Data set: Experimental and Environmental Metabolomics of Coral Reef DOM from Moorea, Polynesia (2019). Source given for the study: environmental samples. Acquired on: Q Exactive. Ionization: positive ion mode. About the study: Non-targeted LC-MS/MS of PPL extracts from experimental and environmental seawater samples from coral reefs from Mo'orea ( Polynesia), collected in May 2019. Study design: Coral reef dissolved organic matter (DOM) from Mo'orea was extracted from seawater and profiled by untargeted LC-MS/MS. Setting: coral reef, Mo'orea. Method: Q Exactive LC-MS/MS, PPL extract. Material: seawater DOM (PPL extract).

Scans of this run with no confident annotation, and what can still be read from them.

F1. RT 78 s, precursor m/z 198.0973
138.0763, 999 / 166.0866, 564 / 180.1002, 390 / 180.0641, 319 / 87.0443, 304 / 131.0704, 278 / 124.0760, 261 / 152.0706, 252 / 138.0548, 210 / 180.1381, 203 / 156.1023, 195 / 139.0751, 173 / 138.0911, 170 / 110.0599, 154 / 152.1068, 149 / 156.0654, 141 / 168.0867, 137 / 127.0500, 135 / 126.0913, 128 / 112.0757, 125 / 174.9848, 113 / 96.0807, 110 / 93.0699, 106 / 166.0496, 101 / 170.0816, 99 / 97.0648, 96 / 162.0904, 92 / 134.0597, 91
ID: Best ion formula, uncertain: C6H16NO6+. The call may need more than this one scan.

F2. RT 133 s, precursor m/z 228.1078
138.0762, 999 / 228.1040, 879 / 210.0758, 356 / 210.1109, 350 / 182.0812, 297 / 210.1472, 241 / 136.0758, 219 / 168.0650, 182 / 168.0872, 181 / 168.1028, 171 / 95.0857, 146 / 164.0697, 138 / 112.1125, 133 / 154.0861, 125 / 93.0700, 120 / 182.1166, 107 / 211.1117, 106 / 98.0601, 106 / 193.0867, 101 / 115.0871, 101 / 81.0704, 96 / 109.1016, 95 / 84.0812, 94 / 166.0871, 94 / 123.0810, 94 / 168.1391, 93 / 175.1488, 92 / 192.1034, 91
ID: Precursor loses C2H4O2 to 168.0872. By mass alone: 115.0871 C5H11N2O+.

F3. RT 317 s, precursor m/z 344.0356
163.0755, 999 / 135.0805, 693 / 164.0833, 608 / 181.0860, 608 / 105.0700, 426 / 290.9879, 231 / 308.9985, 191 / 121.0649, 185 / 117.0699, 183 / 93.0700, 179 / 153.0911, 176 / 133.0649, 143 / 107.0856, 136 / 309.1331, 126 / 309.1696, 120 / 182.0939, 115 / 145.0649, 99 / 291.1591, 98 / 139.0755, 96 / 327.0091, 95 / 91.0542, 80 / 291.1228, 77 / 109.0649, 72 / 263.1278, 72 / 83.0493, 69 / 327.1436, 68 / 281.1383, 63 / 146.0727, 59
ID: Precursor loses H2O + NH3 to 308.9985. By mass alone: 135.0805 C9H11O+, 121.0649 C8H9O+, 117.0699 C9H9+, 109.0649 C7H9O+, 107.0856 C8H11+, 105.0700 C8H9+, 93.0700 C7H9+, 91.0542 C7H7+, 83.0493 C5H7O+.

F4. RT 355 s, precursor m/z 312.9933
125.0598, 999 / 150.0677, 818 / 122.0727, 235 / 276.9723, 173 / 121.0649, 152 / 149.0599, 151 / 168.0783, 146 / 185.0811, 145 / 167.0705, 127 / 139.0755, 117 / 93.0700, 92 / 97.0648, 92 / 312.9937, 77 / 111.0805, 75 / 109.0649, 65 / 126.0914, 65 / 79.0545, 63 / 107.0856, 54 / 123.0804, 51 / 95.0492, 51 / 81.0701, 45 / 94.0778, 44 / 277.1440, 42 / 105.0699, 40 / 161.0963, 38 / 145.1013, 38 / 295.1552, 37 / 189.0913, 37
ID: Precursor loses 2 H2O to 276.9723. By mass alone: 111.0805 C7H11O+, 109.0649 C7H9O+, 107.0856 C8H11+, 97.0648 C6H9O+, 95.0492 C6H7O+, 93.0700 C7H9+, 79.0545 C6H7+. Ranked ion formulas (unconfirmed): C10H10BrN4O3+, score 0.12.

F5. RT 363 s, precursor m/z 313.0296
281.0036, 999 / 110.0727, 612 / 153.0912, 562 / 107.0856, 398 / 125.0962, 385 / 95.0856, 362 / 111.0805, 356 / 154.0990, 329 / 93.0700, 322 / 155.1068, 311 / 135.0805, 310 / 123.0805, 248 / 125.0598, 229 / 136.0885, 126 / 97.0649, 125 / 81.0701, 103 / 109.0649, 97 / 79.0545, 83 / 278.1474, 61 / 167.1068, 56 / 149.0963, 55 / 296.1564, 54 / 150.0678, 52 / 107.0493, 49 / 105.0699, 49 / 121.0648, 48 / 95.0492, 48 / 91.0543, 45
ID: Precursor loses CH4O to 281.0036. By mass alone: 111.0805 C7H11O+, 109.0649 C7H9O+, 107.0856 C8H11+, 97.0649 C6H9O+, 95.0856 C7H11+, 93.0700 C7H9+, 81.0701 C6H9+, 79.0545 C6H7+. Ranked ion formulas (unconfirmed): C11H14BrN4O2+, score 0.39.

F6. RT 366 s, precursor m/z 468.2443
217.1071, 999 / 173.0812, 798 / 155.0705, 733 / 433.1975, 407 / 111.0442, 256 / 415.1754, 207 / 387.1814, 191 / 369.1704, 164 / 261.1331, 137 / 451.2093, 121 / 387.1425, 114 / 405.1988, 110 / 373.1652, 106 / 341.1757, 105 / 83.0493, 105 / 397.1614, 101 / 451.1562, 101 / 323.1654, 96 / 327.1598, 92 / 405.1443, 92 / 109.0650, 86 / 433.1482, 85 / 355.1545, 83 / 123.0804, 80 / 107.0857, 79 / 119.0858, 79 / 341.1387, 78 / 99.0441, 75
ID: Best ion formula, uncertain: C20H38NO11+. This ion alone may not settle the call. Estimated probability 0.53.
Fragment ions: 83.0493: C5H7O+ | 99.0441: C5H7O2+ | 107.0857: C8H11+ | 109.0650: C7H9O+ | 111.0442: C6H7O2+ | 119.0858: C9H11+ | 123.0804: C8H11O+ | 155.0705: C8H11O3+ | 173.0812: C8H13O4+ | 217.1071: C10H17O5+ | 261.1331: C12H21O6+ | 405.1988: C18H31NO9+•

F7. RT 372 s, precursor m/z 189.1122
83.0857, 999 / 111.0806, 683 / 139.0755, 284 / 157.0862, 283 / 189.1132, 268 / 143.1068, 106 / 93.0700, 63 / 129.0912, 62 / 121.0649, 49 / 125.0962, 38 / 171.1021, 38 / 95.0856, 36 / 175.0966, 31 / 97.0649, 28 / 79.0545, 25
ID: [M+H]+ of C9H16O4; best candidate, uncertain: Suberic acid monomethyl ester, COC(=O)CCCCCCC(=O)O. Estimated probability 0.58.
Possible structures for C9H16O4 [M+H]+ (probability): Suberic acid monomethyl ester, COC(=O)CCCCCCC(=O)O 0.58 | Azelaic acid, O=C(O)CCCCCCCC(=O)O 0.10 | none of these 0.32
Fragment ions: 83.0857: C6H11+ | 93.0700: C7H9+ | 111.0806: C7H11O+ | 121.0649: C8H9O+ | 129.0912: C7H13O2+ | 139.0755: C8H11O2+ | 143.1068: C8H15O2+ | 157.0862: C8H13O3+ | 189.1132: precursor

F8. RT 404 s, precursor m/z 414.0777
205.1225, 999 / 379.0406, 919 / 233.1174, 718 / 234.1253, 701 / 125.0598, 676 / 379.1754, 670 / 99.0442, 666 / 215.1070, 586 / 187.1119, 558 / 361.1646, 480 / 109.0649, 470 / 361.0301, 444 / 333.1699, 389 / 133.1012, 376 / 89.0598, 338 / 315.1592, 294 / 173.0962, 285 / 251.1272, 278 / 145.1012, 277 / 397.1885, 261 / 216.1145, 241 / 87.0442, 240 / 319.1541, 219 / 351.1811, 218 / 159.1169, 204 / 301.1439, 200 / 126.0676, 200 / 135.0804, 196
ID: Precursor loses H2O + NH3 to 379.0406. By mass alone: 159.1169 C12H15+, 145.1012 C11H13+, 135.0804 C9H11O+, 133.1012 C10H13+, 125.0598 C7H9O2+, 109.0649 C7H9O+, 99.0442 C5H7O2+, 89.0598 C4H9O2+, 87.0442 C4H7O2+.
